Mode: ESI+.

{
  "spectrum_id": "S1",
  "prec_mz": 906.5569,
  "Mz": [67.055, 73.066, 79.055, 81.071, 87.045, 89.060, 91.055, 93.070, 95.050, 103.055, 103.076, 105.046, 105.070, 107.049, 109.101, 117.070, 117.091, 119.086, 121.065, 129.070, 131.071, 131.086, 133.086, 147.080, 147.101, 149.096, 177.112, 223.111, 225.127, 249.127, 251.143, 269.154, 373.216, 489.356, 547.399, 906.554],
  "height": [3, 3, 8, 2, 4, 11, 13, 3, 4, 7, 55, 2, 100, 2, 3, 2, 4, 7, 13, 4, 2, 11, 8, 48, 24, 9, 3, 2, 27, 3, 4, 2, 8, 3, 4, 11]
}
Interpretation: Low-mass fragments fit 149.096 C10H13O+, 133.086 C6H13O3+, 131.086 C10H11+, 121.065 C8H9O+, 119.086 C9H11+, 105.070 C8H9+, 103.076 C5H11O2+, 103.055 C8H7+, 91.055 C7H7+, 89.060 C4H9O2+, 79.055 C6H7+. No confident formula. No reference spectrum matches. Energy setting: 27.5.

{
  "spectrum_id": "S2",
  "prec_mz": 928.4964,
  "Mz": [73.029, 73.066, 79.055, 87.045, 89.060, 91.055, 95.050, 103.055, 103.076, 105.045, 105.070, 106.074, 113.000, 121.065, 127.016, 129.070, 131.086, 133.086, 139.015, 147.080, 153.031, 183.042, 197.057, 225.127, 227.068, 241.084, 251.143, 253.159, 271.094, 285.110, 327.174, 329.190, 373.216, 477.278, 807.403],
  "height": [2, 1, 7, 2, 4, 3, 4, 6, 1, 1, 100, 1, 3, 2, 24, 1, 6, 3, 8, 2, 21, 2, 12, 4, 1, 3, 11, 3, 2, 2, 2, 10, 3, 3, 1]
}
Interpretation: Low-mass fragments fit 131.086 C10H11+, 105.070 C8H9+, 103.055 C8H7+, 79.055 C6H7+. No confident formula. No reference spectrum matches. Energy setting: 27.5.

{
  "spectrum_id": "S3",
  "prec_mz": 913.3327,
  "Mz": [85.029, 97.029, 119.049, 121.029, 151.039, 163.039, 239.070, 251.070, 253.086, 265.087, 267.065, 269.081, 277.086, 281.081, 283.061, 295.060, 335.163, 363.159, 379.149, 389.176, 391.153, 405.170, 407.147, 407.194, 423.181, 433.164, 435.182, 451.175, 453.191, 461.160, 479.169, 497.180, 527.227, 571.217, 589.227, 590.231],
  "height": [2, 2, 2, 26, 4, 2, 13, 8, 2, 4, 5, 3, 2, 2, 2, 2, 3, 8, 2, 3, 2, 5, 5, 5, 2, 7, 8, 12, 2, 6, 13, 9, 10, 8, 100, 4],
  "ann": ["", "", "", "C7H5O2+", "", "", "C15H11O3+", "C16H11O3+", "", "", "C16H11O4+", "", "", "", "", "", "", "C23H23O4+", "", "", "", "C25H25O5+", "", "", "", "C26H25O6+", "C26H27O6+", "C26H27O7+", "", "C27H25O7+", "C27H27O8+", "C27H29O9+", "C29H35O9+", "C30H35O11+", "C30H37O12+", ""]
}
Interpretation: C42H57O22+; most likely C42H56O22 as [M+H]+. No structure assigned. Energy setting: 27.5.

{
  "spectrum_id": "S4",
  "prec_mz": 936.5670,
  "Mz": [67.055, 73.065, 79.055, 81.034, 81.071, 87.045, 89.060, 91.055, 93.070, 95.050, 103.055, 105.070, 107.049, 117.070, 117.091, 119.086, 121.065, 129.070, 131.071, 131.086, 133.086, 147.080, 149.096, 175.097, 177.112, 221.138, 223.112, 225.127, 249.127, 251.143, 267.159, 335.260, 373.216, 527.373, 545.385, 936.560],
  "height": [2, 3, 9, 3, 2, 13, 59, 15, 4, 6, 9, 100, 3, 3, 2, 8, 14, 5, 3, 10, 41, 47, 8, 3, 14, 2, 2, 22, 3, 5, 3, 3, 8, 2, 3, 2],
  "ann": ["", "", "C6H7+", "", "", "C4H7O2+", "C4H9O2+", "C7H7+", "", "C6H7O+", "C8H7+", "C8H9+", "", "", "", "C9H11+", "C8H9O+", "C10H9+", "", "C10H11+", "C6H13O3+", "C10H11O+", "C10H13O+", "", "C8H17O4+", "", "", "C16H17O+", "", "C18H19O+", "", "", "C26H29O2+", "", "", "precursor"]
}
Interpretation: Tentative composition C50H82NO15+. Energy setting: 27.5.

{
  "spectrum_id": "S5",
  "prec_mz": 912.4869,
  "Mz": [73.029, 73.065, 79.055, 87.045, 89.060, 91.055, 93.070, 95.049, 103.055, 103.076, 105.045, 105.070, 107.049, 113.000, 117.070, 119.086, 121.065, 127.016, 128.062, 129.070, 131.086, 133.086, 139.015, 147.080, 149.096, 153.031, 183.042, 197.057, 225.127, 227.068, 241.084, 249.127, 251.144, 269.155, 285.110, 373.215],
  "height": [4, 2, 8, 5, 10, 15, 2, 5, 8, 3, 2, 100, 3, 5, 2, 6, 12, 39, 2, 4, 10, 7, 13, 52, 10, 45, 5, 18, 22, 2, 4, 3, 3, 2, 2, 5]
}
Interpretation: Low-mass fragments fit 149.096 C10H13O+, 133.086 C6H13O3+, 131.086 C10H11+, 121.065 C8H9O+, 119.086 C9H11+, 105.070 C8H9+, 103.055 C8H7+, 91.055 C7H7+, 89.060 C4H9O2+, 79.055 C6H7+. No confident formula. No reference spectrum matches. Energy setting: 27.5.

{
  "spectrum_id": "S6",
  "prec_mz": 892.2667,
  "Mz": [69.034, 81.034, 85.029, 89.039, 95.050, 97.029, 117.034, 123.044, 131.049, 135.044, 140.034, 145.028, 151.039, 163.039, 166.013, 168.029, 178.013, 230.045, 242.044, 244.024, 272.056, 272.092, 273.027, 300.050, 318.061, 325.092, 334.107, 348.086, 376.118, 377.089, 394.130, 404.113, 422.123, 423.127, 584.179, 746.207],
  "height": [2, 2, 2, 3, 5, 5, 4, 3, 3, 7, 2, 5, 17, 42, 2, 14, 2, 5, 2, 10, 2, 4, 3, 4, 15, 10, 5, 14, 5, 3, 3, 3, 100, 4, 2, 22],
  "ann": ["", "", "", "", "C6H7O+", "C5H5O2+", "", "", "", "C8H7O2+", "", "C9H5O2+", "C8H7O3+", "C9H7O3+", "", "C7H6NO4+", "", "C12H8NO4+", "", "", "", "", "", "C15H10NO6+", "C15H12NO7+", "C15H17O8+", "C20H16NO4+", "C20H14NO5+", "C22H18NO5+", "", "", "", "C23H20NO7+", "", "", "C38H36NO15+"]
}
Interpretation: Tentative composition C44H46NO19+. Energy setting: 27.5.

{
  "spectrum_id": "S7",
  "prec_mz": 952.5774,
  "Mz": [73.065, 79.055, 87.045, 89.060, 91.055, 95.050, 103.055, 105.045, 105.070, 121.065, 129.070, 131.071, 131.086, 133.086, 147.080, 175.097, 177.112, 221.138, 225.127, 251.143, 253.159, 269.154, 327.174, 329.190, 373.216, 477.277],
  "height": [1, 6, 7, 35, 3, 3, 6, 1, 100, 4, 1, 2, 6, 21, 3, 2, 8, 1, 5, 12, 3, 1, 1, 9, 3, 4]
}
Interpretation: Low-mass fragments fit 133.086 C6H13O3+, 131.086 C10H11+, 105.070 C8H9+, 103.055 C8H7+, 89.060 C4H9O2+, 87.045 C4H7O2+, 79.055 C6H7+. Possible markers: 133.086 (polyethylene glycol unit), 89.060 (polyethylene glycol unit). No confident formula. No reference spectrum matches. Energy setting: 27.5.

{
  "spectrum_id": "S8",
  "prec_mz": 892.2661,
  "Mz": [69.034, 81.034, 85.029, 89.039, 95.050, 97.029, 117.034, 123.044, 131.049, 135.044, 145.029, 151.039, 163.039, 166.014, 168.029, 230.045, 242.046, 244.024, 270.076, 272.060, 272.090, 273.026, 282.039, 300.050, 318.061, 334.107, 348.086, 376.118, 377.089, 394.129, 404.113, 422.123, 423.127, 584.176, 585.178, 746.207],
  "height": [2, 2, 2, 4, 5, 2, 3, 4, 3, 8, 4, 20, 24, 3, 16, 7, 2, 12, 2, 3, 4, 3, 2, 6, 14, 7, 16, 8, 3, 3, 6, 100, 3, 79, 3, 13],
  "ann": ["", "", "", "", "C6H7O+", "", "", "C7H7O2+", "", "C8H7O2+", "C9H5O2+", "C8H7O3+", "C9H7O3+", "", "C7H6NO4+", "C12H8NO4+", "", "", "", "", "", "", "", "C15H10NO6+", "C15H12NO7+", "C20H16NO4+", "C20H14NO5+", "C22H18NO5+", "", "", "C23H18NO6+", "C23H20NO7+", "", "C29H30NO12+", "", "C38H36NO15+"]
}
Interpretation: Tentative composition C44H46NO19+. Energy setting: 27.5.

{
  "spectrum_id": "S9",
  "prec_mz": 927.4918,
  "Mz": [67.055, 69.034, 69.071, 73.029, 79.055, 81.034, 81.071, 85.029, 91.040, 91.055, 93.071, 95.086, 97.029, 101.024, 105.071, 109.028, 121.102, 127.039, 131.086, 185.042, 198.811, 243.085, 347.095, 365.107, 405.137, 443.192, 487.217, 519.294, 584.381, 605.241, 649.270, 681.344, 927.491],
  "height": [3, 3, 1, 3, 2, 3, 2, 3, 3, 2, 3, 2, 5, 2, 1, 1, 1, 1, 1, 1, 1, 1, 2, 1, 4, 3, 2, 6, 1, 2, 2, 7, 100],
  "ann": ["C5H7+", "C4H5O+", "C5H9+", "C3H5O2+", "C6H7+", "C5H5O+", "C6H9+", "C4H5O2+", "C3H7O3+", "C7H7+", "C7H9+", "C7H11+", "C5H5O2+", "C4H5O3+", "C8H9+", "C6H5O2+", "C9H13+", "C6H7O3+", "C10H11+", "C6H10NaO5+", "", "", "C12H20NaO10+", "", "C15H26NaO11+", "C21H31O10+", "", "C27H44NaO8+", "", "C25H42NaO15+", "", "", "precursor"]
}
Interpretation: C45H76NaO18+; most likely C45H76O18 as [M+Na]+. No structure assigned. Energy setting: 27.5.

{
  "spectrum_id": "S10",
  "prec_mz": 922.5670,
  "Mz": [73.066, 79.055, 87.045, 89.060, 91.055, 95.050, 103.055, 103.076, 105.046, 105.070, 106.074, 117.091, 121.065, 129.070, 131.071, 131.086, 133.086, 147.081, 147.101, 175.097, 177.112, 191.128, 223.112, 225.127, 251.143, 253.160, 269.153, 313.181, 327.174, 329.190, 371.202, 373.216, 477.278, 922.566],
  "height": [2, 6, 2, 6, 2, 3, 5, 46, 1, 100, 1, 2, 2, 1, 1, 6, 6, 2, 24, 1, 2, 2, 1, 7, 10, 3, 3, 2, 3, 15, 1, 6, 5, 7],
  "ann": ["", "C6H7+", "", "", "", "", "C8H7+", "C5H11O2+", "", "C8H9+", "", "", "", "", "", "C10H11+", "", "", "C7H15O3+", "", "", "", "", "C16H17O+", "C18H19O+", "", "", "", "", "C24H25O+", "", "C26H29O2+", "C34H37O2+", "precursor"]
}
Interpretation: Tentative composition C53H80NO12+. Energy setting: 27.5.

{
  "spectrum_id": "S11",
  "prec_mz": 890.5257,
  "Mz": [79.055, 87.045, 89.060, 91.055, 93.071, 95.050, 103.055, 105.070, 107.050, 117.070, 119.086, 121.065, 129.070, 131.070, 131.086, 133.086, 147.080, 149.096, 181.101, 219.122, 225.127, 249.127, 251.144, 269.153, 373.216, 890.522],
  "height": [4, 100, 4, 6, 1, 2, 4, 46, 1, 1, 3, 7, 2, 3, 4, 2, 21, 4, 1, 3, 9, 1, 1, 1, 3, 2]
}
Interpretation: Low-mass fragments fit 121.065 C8H9O+, 105.070 C8H9+, 91.055 C7H7+, 87.045 C4H7O2+. No confident formula. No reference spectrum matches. Energy setting: 27.5.

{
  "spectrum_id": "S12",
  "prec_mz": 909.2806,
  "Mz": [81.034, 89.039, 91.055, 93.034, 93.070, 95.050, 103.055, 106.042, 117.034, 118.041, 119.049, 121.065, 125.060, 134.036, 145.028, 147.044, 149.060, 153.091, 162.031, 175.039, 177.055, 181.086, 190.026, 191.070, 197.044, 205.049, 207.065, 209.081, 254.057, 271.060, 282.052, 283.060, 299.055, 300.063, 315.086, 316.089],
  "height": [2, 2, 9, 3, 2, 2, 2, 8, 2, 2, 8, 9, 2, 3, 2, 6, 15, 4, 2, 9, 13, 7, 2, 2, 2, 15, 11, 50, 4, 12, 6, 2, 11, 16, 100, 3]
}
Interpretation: Low-mass fragments fit 121.065 C8H9O+, 91.055 C7H7+. No confident formula. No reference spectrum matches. Energy setting: 27.5.

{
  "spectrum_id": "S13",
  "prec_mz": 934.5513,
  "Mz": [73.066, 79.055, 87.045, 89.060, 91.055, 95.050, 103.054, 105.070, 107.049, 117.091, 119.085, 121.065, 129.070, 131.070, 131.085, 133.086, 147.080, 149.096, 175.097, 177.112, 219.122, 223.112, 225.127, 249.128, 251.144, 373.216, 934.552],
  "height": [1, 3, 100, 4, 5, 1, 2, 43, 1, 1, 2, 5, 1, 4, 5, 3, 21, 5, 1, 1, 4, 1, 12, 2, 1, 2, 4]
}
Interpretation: Low-mass fragments fit 121.065 C8H9O+, 105.070 C8H9+, 87.045 C4H7O2+. No confident formula. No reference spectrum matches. Energy setting: 27.5.

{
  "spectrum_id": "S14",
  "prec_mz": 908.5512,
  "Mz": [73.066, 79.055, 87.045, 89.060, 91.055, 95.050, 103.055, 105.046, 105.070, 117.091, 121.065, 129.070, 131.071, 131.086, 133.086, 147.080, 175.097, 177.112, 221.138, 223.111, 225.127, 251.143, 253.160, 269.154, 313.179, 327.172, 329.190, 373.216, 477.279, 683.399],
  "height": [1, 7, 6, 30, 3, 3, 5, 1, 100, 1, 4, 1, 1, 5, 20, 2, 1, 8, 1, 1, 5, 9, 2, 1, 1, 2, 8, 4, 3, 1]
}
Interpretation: Low-mass fragments fit 133.086 C6H13O3+, 105.070 C8H9+, 103.055 C8H7+, 89.060 C4H9O2+, 87.045 C4H7O2+, 79.055 C6H7+. Possible markers: 133.086 (polyethylene glycol unit), 89.060 (polyethylene glycol unit). No confident formula. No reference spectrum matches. Energy setting: 27.5.

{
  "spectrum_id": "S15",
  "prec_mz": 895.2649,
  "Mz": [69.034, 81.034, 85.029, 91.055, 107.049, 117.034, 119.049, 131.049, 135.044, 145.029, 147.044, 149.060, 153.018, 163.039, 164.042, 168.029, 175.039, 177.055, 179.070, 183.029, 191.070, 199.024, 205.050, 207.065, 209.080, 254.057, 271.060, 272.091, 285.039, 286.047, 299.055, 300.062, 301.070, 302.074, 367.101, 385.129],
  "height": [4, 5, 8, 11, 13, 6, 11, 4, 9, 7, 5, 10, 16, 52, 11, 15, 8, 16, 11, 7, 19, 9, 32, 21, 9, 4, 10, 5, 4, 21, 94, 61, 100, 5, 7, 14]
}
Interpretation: Low-mass fragments fit 107.049 C7H7O+, 91.055 C7H7+. No confident formula. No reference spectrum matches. Energy setting: 27.5.

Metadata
Species named by the depositors: Scutellaria barbata
Instrument: Q Exactive
Data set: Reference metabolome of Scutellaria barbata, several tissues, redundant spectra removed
